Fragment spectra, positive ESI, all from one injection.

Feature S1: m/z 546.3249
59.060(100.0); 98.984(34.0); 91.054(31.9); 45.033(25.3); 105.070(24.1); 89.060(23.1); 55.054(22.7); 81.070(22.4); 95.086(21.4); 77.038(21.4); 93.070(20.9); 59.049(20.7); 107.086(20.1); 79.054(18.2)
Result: Low-mass fragments fit 107.086 C8H11+, 105.070 C8H9+, 95.086 C7H11+, 93.070 C7H9+, 91.054 C7H7+, 89.060 C4H9O2+, 81.070 C6H9+, 79.054 C6H7+, 77.038 C6H5+, 59.060 C2H7N2+, 59.049 C3H7O+, 55.054 C4H7+, 45.033 C2H5O+. Commonly read as 91.054 (benzyl or tropylium), 89.060 (polyethylene glycol unit), though other structures fit. It comes off at 11.5 min.

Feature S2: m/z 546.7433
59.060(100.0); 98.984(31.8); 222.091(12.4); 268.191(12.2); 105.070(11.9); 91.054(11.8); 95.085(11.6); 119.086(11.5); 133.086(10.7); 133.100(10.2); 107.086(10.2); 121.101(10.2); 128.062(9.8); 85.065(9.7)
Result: Low-mass fragments fit 121.101 C9H13+, 119.086 C9H11+, 107.086 C8H11+, 105.070 C8H9+, 95.085 C7H11+, 91.054 C7H7+, 85.065 C5H9O+, 59.060 C2H7N2+. It comes off at 11.5 min.

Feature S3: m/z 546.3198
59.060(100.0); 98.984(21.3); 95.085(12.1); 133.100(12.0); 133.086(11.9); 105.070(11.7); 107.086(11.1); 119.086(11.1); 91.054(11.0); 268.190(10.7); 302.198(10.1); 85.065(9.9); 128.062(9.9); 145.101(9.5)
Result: Low-mass fragments fit 145.101 C11H13+, 119.086 C9H11+, 107.086 C8H11+, 105.070 C8H9+, 95.085 C7H11+, 91.054 C7H7+, 85.065 C5H9O+, 59.060 C2H7N2+. It comes off at 11.5 min.

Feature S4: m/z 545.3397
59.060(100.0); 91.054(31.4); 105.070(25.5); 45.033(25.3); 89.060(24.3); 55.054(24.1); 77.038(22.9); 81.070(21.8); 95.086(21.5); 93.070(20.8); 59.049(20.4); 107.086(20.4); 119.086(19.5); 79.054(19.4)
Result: Low-mass fragments fit 119.086 C9H11+, 107.086 C8H11+, 105.070 C8H9+, 95.086 C7H11+, 93.070 C7H9+, 91.054 C7H7+, 89.060 C4H9O2+, 81.070 C6H9+, 79.054 C6H7+, 77.038 C6H5+, 59.060 C2H7N2+, 59.049 C3H7O+, 55.054 C4H7+, 45.033 C2H5O+. Commonly read as 91.054 (benzyl or tropylium), 89.060 (polyethylene glycol unit), though other structures fit. It comes off at 11.5 min.

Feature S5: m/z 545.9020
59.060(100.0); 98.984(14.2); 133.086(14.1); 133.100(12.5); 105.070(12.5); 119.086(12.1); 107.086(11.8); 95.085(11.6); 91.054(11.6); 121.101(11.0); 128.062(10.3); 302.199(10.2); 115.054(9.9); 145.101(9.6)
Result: Low-mass fragments fit 145.101 C11H13+, 121.101 C9H13+, 119.086 C9H11+, 115.054 C9H7+, 107.086 C8H11+, 105.070 C8H9+, 95.085 C7H11+, 91.054 C7H7+, 59.060 C2H7N2+. It comes off at 11.5 min.

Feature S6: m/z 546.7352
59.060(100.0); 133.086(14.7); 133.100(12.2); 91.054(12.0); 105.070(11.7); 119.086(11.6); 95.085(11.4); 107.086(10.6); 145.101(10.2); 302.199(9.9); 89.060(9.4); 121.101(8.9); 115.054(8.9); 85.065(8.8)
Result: Low-mass fragments fit 145.101 C11H13+, 121.101 C9H13+, 119.086 C9H11+, 115.054 C9H7+, 107.086 C8H11+, 105.070 C8H9+, 95.085 C7H11+, 91.054 C7H7+, 89.060 C4H9O2+, 85.065 C5H9O+, 59.060 C2H7N2+. It comes off at 11.5 min.

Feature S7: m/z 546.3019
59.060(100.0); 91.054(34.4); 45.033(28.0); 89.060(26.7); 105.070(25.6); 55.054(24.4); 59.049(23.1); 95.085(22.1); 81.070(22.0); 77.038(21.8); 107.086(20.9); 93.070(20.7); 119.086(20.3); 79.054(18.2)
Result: Low-mass fragments fit 119.086 C9H11+, 107.086 C8H11+, 105.070 C8H9+, 95.085 C7H11+, 93.070 C7H9+, 91.054 C7H7+, 89.060 C4H9O2+, 81.070 C6H9+, 79.054 C6H7+, 77.038 C6H5+, 59.060 C2H7N2+, 59.049 C3H7O+, 55.054 C4H7+, 45.033 C2H5O+. Commonly read as 91.054 (benzyl or tropylium), 89.060 (polyethylene glycol unit), though other structures fit. Formula candidates: C25H44N3O10+ (92% of fragment height). It comes off at 11.5 min.

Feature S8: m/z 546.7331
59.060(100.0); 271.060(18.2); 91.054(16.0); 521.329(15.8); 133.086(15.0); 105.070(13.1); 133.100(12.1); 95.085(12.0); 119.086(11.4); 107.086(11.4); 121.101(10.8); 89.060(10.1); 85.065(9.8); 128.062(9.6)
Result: Low-mass fragments fit 121.101 C9H13+, 119.086 C9H11+, 107.086 C8H11+, 105.070 C8H9+, 95.085 C7H11+, 91.054 C7H7+, 89.060 C4H9O2+, 85.065 C5H9O+, 59.060 C2H7N2+. Commonly read as 91.054 (benzyl or tropylium), though other structures fit. It comes off at 11.6 min.

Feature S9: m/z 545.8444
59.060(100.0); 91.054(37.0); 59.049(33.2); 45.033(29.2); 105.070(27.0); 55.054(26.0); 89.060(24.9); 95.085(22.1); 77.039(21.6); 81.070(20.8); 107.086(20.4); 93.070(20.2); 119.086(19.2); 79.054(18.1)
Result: Low-mass fragments fit 119.086 C9H11+, 107.086 C8H11+, 105.070 C8H9+, 95.085 C7H11+, 93.070 C7H9+, 91.054 C7H7+, 89.060 C4H9O2+, 81.070 C6H9+, 79.054 C6H7+, 77.039 C6H5+, 59.060 C2H7N2+, 59.049 C3H7O+, 55.054 C4H7+, 45.033 C2H5O+. Commonly read as 91.054 (benzyl or tropylium), 89.060 (polyethylene glycol unit), though other structures fit. It comes off at 11.6 min.

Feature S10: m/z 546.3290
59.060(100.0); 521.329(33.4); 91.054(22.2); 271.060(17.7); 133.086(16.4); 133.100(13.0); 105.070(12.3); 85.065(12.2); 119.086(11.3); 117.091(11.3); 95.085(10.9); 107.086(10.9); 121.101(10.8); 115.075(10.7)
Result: Low-mass fragments fit 121.101 C9H13+, 119.086 C9H11+, 117.091 C6H13O2+, 115.075 C6H11O2+, 107.086 C8H11+, 105.070 C8H9+, 95.085 C7H11+, 91.054 C7H7+, 85.065 C5H9O+, 59.060 C2H7N2+. Commonly read as 91.054 (benzyl or tropylium), though other structures fit. It comes off at 11.6 min.

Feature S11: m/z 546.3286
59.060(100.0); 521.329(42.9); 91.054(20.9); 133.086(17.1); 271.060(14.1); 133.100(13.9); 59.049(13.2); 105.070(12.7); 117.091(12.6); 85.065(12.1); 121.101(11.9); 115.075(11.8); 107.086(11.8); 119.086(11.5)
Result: Low-mass fragments fit 121.101 C9H13+, 119.086 C9H11+, 117.091 C6H13O2+, 115.075 C6H11O2+, 107.086 C8H11+, 105.070 C8H9+, 91.054 C7H7+, 85.065 C5H9O+, 59.060 C2H7N2+, 59.049 C3H7O+. Commonly read as 91.054 (benzyl or tropylium), though other structures fit. It comes off at 11.6 min.

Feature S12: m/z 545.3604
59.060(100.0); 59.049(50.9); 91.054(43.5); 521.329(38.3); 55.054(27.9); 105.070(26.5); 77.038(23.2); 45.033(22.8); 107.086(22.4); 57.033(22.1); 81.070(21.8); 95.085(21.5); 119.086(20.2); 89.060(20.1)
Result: Low-mass fragments fit 119.086 C9H11+, 107.086 C8H11+, 105.070 C8H9+, 95.085 C7H11+, 91.054 C7H7+, 89.060 C4H9O2+, 81.070 C6H9+, 77.038 C6H5+, 59.060 C2H7N2+, 59.049 C3H7O+, 57.033 C3H5O+, 55.054 C4H7+. Commonly read as 91.054 (benzyl or tropylium), 89.060 (polyethylene glycol unit), though other structures fit. It comes off at 11.6 min.

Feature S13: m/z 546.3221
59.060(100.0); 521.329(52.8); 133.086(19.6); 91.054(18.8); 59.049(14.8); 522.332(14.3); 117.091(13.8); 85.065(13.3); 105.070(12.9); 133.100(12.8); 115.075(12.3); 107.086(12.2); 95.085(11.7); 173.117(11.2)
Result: Low-mass fragments fit 117.091 C6H13O2+, 115.075 C6H11O2+, 107.086 C8H11+, 105.070 C8H9+, 95.085 C7H11+, 91.054 C7H7+, 85.065 C5H9O+, 59.060 C2H7N2+, 59.049 C3H7O+. Commonly read as 91.054 (benzyl or tropylium), though other structures fit. It comes off at 11.6 min.

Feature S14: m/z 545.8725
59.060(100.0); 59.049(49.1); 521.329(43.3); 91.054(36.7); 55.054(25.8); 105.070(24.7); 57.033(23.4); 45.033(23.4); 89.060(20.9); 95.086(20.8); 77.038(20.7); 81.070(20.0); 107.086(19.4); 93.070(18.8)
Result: Low-mass fragments fit 107.086 C8H11+, 105.070 C8H9+, 95.086 C7H11+, 93.070 C7H9+, 91.054 C7H7+, 89.060 C4H9O2+, 81.070 C6H9+, 77.038 C6H5+, 59.060 C2H7N2+, 59.049 C3H7O+, 57.033 C3H5O+, 55.054 C4H7+, 45.033 C2H5O+. Commonly read as 91.054 (benzyl or tropylium), 89.060 (polyethylene glycol unit), though other structures fit. It comes off at 11.6 min.

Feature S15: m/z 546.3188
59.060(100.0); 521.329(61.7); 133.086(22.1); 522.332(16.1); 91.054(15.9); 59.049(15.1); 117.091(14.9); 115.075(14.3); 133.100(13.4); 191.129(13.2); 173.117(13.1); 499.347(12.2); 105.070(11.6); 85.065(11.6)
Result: Low-mass fragments fit 173.117 C9H17O3+, 117.091 C6H13O2+, 115.075 C6H11O2+, 105.070 C8H9+, 91.054 C7H7+, 85.065 C5H9O+, 59.060 C2H7N2+, 59.049 C3H7O+. Commonly read as 91.054 (benzyl or tropylium), though other structures fit. It comes off at 11.6 min.

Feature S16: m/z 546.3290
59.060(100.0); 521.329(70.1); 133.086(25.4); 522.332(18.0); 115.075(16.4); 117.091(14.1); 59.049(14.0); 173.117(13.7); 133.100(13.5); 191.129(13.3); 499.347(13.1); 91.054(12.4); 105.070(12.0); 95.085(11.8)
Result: Low-mass fragments fit 117.091 C6H13O2+, 115.075 C6H11O2+, 105.070 C8H9+, 95.085 C7H11+, 91.054 C7H7+, 59.060 C2H7N2+, 59.049 C3H7O+. It comes off at 11.6 min.

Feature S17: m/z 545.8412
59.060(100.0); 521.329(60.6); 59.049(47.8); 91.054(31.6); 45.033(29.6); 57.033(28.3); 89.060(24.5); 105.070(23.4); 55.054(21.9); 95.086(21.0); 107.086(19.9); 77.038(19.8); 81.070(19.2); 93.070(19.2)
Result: Low-mass fragments fit 107.086 C8H11+, 105.070 C8H9+, 95.086 C7H11+, 93.070 C7H9+, 91.054 C7H7+, 89.060 C4H9O2+, 81.070 C6H9+, 77.038 C6H5+, 59.060 C2H7N2+, 59.049 C3H7O+, 57.033 C3H5O+, 55.054 C4H7+, 45.033 C2H5O+. Commonly read as 91.054 (benzyl or tropylium), 89.060 (polyethylene glycol unit), though other structures fit. It comes off at 11.6 min.

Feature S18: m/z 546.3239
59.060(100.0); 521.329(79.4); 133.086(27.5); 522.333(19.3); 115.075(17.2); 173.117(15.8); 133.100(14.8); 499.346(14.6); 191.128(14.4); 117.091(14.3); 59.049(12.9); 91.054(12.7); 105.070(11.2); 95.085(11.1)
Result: Low-mass fragments fit 117.091 C6H13O2+, 115.075 C6H11O2+, 105.070 C8H9+, 95.085 C7H11+, 91.054 C7H7+, 59.060 C2H7N2+, 59.049 C3H7O+. It comes off at 11.7 min.

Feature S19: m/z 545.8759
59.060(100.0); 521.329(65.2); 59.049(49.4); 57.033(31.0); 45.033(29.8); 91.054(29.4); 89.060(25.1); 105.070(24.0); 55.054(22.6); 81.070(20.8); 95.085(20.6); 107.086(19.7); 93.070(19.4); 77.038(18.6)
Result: Low-mass fragments fit 107.086 C8H11+, 105.070 C8H9+, 95.085 C7H11+, 93.070 C7H9+, 91.054 C7H7+, 89.060 C4H9O2+, 81.070 C6H9+, 77.038 C6H5+, 59.060 C2H7N2+, 59.049 C3H7O+, 57.033 C3H5O+, 55.054 C4H7+, 45.033 C2H5O+. Commonly read as 91.054 (benzyl or tropylium), 89.060 (polyethylene glycol unit), though other structures fit. It comes off at 11.7 min.

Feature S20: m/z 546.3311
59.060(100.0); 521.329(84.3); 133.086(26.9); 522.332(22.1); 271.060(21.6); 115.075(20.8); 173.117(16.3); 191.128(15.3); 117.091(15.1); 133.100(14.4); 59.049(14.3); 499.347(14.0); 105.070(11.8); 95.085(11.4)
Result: Low-mass fragments fit 117.091 C6H13O2+, 115.075 C6H11O2+, 105.070 C8H9+, 95.085 C7H11+, 59.060 C2H7N2+, 59.049 C3H7O+. It comes off at 11.7 min.

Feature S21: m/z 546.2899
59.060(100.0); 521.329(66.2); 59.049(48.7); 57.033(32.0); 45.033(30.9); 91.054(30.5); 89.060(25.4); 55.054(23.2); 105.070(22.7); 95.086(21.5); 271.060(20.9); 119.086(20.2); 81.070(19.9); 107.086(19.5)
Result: Low-mass fragments fit 119.086 C9H11+, 107.086 C8H11+, 105.070 C8H9+, 95.086 C7H11+, 91.054 C7H7+, 89.060 C4H9O2+, 81.070 C6H9+, 59.060 C2H7N2+, 59.049 C3H7O+, 57.033 C3H5O+, 55.054 C4H7+, 45.033 C2H5O+. Commonly read as 91.054 (benzyl or tropylium), 89.060 (polyethylene glycol unit), though other structures fit. It comes off at 11.7 min.

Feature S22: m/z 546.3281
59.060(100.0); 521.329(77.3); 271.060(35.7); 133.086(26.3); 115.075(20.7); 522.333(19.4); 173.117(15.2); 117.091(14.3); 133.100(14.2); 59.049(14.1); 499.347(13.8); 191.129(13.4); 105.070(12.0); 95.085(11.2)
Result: Low-mass fragments fit 117.091 C6H13O2+, 115.075 C6H11O2+, 105.070 C8H9+, 95.085 C7H11+, 59.060 C2H7N2+, 59.049 C3H7O+. It comes off at 11.7 min.

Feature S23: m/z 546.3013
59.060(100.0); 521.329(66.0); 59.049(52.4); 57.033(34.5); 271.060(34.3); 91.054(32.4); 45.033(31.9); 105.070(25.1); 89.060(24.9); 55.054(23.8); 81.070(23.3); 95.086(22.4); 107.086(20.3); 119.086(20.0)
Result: Low-mass fragments fit 119.086 C9H11+, 107.086 C8H11+, 105.070 C8H9+, 95.086 C7H11+, 91.054 C7H7+, 89.060 C4H9O2+, 81.070 C6H9+, 59.060 C2H7N2+, 59.049 C3H7O+, 57.033 C3H5O+, 55.054 C4H7+, 45.033 C2H5O+. Commonly read as 91.054 (benzyl or tropylium), 89.060 (polyethylene glycol unit), though other structures fit. It comes off at 11.7 min.

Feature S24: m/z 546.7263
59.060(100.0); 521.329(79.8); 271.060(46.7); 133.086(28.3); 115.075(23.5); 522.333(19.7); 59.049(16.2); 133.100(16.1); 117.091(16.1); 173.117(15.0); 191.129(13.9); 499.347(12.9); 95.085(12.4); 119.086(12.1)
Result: Low-mass fragments fit 173.117 C9H17O3+, 119.086 C9H11+, 117.091 C6H13O2+, 115.075 C6H11O2+, 95.085 C7H11+, 59.060 C2H7N2+, 59.049 C3H7O+. It comes off at 11.7 min.

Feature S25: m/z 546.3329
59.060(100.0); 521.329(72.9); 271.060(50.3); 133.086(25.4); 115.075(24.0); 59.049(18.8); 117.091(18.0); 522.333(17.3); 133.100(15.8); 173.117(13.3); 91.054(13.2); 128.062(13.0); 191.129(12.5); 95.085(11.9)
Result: Low-mass fragments fit 117.091 C6H13O2+, 115.075 C6H11O2+, 95.085 C7H11+, 91.054 C7H7+, 59.060 C2H7N2+, 59.049 C3H7O+. It comes off at 11.7 min.

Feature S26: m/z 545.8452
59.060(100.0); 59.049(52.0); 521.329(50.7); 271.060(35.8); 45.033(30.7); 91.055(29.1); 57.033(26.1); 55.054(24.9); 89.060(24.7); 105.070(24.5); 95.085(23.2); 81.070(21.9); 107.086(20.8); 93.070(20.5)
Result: Low-mass fragments fit 107.086 C8H11+, 105.070 C8H9+, 95.085 C7H11+, 93.070 C7H9+, 91.055 C7H7+, 89.060 C4H9O2+, 81.070 C6H9+, 59.060 C2H7N2+, 59.049 C3H7O+, 57.033 C3H5O+, 55.054 C4H7+, 45.033 C2H5O+. Commonly read as 91.055 (benzyl or tropylium), 89.060 (polyethylene glycol unit), though other structures fit. It comes off at 11.7 min.

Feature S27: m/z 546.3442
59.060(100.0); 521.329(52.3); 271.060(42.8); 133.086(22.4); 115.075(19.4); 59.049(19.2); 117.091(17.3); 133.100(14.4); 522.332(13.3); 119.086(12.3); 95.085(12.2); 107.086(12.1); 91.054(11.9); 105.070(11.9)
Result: Low-mass fragments fit 119.086 C9H11+, 117.091 C6H13O2+, 115.075 C6H11O2+, 107.086 C8H11+, 105.070 C8H9+, 95.085 C7H11+, 91.054 C7H7+, 59.060 C2H7N2+, 59.049 C3H7O+. It comes off at 11.7 min.

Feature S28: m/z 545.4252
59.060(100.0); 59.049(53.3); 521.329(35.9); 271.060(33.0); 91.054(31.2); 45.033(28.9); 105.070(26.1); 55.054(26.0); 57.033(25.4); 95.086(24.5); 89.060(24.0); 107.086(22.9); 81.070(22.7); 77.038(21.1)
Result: Low-mass fragments fit 107.086 C8H11+, 105.070 C8H9+, 95.086 C7H11+, 91.054 C7H7+, 89.060 C4H9O2+, 81.070 C6H9+, 77.038 C6H5+, 59.060 C2H7N2+, 59.049 C3H7O+, 57.033 C3H5O+, 55.054 C4H7+, 45.033 C2H5O+. Commonly read as 91.054 (benzyl or tropylium), 89.060 (polyethylene glycol unit), though other structures fit. It comes off at 11.7 min.

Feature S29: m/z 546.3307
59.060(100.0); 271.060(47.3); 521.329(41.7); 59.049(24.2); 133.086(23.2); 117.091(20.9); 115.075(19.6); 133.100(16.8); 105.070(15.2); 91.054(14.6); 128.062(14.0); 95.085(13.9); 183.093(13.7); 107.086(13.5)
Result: Low-mass fragments fit 117.091 C6H13O2+, 115.075 C6H11O2+, 107.086 C8H11+, 105.070 C8H9+, 95.085 C7H11+, 91.054 C7H7+, 59.060 C2H7N2+, 59.049 C3H7O+. It comes off at 11.7 min.

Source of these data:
Study organism: Water
Sample: material: river water passive sampler extract; method: pre-defined method, reversed-phase LC-HRMS
